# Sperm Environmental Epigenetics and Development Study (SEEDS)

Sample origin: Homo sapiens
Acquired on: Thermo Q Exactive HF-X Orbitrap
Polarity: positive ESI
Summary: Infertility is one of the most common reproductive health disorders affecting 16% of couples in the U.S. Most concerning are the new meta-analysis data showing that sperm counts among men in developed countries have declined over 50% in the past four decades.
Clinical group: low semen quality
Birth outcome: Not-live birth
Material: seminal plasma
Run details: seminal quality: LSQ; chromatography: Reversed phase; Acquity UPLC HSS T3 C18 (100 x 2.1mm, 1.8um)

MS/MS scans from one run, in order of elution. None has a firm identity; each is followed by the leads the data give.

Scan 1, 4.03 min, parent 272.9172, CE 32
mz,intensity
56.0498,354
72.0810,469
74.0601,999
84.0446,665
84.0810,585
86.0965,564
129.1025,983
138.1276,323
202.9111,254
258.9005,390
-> Reads as inorganic or metal-containing ion. This scan alone may not settle the call.

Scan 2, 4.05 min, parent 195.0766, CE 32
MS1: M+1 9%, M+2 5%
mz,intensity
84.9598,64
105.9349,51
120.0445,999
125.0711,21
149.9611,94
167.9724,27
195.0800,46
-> Losses from the precursor: C2H5NO2 to 120.0445. Likely 4-Aminohippuric acid, Nc1ccc(C(=O)NCC(=O)O)cc1 (C9H10N2O3, [M+H]+).
Possible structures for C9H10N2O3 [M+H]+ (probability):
4-Aminohippuric acid, Nc1ccc(C(=O)NCC(=O)O)cc1: 0.72
not listed: 0.28

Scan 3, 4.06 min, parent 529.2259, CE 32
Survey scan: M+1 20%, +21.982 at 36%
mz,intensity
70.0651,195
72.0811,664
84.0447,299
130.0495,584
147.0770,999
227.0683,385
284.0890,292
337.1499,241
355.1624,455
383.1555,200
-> C21H33N6O10+; most likely C21H32N6O10 as [M+H]+. No structure assigned.
Possible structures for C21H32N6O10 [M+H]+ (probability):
CC(C)C(NC(=O)CNC(=O)C(CC(=O)O)NC(=O)C1CCC(=O)N1)C(=O)NC(CCC(N)=O)C(=O)O (in silico): 0.16
not listed: 0.84

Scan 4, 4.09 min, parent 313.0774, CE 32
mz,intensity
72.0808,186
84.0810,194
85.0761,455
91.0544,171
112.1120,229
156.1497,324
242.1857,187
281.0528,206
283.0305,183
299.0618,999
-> Small ions: 112.1120 C7H14N+, 85.0761 C4H9N2+, 84.0810 C5H10N+. No confident formula. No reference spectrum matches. The spectrum may be mixed.

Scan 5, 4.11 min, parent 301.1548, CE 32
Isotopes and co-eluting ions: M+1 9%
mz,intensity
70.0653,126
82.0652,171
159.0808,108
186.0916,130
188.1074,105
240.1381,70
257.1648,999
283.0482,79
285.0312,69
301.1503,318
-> Losses from the precursor: CO2 to 257.1648. Small ions: 82.0652 C5H8N+, 70.0653 C4H8N+. Ranked ion formulas (unconfirmed): C17H21N2O3+ (72% of fragment height). The first would be C17H20N2O3 as [M+H]+. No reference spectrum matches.

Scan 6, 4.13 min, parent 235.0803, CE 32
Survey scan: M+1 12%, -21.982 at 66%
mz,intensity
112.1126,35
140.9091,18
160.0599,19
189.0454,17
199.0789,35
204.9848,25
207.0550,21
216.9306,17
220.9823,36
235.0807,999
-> The ion is C8H12N4NaO3+. This ion alone may not settle the call.

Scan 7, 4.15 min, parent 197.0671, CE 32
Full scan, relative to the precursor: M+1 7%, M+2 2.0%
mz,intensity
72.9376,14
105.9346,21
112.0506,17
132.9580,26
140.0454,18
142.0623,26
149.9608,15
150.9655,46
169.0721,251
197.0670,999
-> Losses from the precursor: CO to 169.0721. Tentative composition C7H9N4O3+. This spectrum alone may not be enough to confirm it.
Possible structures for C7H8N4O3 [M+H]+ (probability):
1,3-dimethyluric acid, Cn1c(=O)c2[nH]c(=O)[nH]c2n(C)c1=O: 0.42
not listed: 0.58

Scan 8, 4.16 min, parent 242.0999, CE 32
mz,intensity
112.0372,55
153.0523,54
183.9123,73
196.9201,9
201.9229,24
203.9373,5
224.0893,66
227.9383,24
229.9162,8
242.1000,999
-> Losses from the precursor: H2O to 224.0893. The ion is C9H17NNaO5+. This ion alone may not settle the call. The spectrum may be mixed.
